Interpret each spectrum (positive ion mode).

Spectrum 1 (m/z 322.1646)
57.071 | 18 <C4H9+>
81.034 | 6 <C5H5O+>
85.065 | 5 <C5H9O+>
86.097 | 8 <C5H12N+>
95.050 | 13 <C6H7O+>
102.092 | 4 <C5H12NO+>
120.081 | 10 <C8H10N+>
121.085 | 7
128.108 | 12 <C7H14NO+>
129.111 | 7
149.097 | 32 <C10H13O+>
156.067 | 5 <C7H10NO3+>
166.087 | 7 <C9H12NO2+>
166.124 | 5 <C10H16NO+>
174.092 | 5 <C11H12NO+>
175.076 | 7 <C11H11O2+>
176.107 | 4 <C11H14NO+>
177.091 | 6 <C11H13O2+>
192.102 | 100 <C11H14NO2+>
220.098 | 32 <C12H14NO3+>
221.082 | 29 <C12H13O4+>
238.108 | 12 <C12H16NO4+ (C5H8O lost)>
259.085 | 12
262.108 | 7 <C14H16NO4+ (C3H8O lost)>
277.096 | 4
291.066 | 55
304.119 | 7
Annotation: Best ion formula, uncertain: C17H24NO5+. This spectrum alone may not be enough to confirm it. RT 10.3 min.

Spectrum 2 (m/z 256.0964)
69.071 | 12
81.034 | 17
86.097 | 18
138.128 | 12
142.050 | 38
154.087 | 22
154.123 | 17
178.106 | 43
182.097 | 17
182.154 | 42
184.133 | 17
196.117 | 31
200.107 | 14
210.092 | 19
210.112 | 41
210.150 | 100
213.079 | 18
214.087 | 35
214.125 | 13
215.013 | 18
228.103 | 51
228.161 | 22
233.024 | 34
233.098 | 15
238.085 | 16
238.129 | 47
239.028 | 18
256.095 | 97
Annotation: Best ion formula, uncertain: C15H14NO3+. RT 10.3 min.

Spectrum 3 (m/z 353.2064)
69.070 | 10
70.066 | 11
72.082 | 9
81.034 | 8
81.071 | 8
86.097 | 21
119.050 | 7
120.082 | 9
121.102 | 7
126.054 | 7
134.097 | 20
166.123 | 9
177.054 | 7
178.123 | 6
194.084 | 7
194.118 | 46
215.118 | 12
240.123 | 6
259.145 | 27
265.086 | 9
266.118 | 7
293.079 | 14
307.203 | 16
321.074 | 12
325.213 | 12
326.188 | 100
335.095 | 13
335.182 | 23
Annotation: Best ion formula, uncertain: C18H29N2O5+. This spectrum alone may not be enough to confirm it. RT 10.3 min.

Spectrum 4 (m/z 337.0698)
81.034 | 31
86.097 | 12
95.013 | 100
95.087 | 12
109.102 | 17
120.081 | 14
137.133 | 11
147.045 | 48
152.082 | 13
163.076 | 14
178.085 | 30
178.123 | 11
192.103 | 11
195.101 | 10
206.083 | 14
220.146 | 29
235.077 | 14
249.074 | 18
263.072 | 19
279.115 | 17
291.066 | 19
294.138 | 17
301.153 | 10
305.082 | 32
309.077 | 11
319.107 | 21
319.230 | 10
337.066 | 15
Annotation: Losses from the precursor: CO to 309.077, CH2O2 to 291.066, C2H2O3 to 263.072. Low-mass fragments fit 152.082 C7H10N3O+, 120.081 C8H10N+, 109.102 C8H13+, 95.013 C5H3O2+, 86.097 C5H12N+, 81.034 C5H5O+. Ranked ion formulas (unconfirmed): C14H14ClN4O4+ (score 0.28, explains 73%). RT 10.3 min.

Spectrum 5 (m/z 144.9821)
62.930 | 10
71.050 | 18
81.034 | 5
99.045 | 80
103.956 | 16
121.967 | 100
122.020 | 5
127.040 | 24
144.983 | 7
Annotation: Unassigned. RT 10.3 min.

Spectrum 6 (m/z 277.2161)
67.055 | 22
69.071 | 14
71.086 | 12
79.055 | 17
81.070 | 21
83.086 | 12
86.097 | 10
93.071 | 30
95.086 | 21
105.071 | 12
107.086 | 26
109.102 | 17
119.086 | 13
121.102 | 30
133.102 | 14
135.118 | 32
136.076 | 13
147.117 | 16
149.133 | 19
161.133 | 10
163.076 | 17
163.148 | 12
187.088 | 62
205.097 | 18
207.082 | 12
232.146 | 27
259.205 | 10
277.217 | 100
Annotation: Low-mass fragments fit 163.148 C12H19+, 161.133 C12H17+, 149.133 C11H17+, 135.118 C10H15+, 133.102 C10H13+, 121.102 C9H13+, 119.086 C9H11+, 109.102 C8H13+, 107.086 C8H11+, 105.071 C8H9+, 95.086 C7H11+, 93.071 C7H9+, 86.097 C5H12N+, 83.086 C6H11+, 81.070 C6H9+, 79.055 C6H7+, 71.086 C5H11+, 69.071 C5H9+, 67.055 C5H7+. RT 10.3 min.

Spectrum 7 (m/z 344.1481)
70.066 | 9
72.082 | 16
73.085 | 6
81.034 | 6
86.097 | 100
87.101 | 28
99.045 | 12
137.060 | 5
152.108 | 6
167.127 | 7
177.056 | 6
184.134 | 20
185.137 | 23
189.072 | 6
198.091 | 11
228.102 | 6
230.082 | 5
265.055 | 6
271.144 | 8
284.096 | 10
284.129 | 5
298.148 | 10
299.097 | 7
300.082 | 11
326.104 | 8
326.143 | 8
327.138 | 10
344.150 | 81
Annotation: Losses from the precursor: C6H10O4 to 198.091. Low-mass fragments fit 152.108 C9H14NO+, 99.045 C5H7O2+, 86.097 C5H12N+, 81.034 C5H5O+, 72.082 C4H10N+, 70.066 C4H8N+. Ranked ion formulas (unconfirmed): C19H22NO5+ (score 0.14, explains 38%). RT 10.3 min.

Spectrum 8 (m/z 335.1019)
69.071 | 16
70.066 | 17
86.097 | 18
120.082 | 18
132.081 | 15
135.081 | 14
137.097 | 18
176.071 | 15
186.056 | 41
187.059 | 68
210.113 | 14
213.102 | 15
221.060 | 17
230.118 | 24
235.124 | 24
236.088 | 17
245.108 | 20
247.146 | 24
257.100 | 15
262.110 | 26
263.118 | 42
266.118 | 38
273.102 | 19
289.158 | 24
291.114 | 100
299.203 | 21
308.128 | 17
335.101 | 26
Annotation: Losses from the precursor: CO2 to 291.114. Low-mass fragments fit 137.097 C9H13O+, 135.081 C9H11O+, 132.081 C9H10N+, 120.082 C8H10N+, 86.097 C5H12N+, 70.066 C4H8N+, 69.071 C5H9+. Ranked ion formulas (unconfirmed): C11H19N4O6S+ (score 0.12, explains 72%). RT 10.3 min.

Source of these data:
Source given for the study: cereal vinegar sediment (food)
Instrument: Q Exactive HF-X
Extract: 80% methanol
Material: cereal vinegar sediment
Method: positive mode, HSS T3, Q Exactive HF-X
Title: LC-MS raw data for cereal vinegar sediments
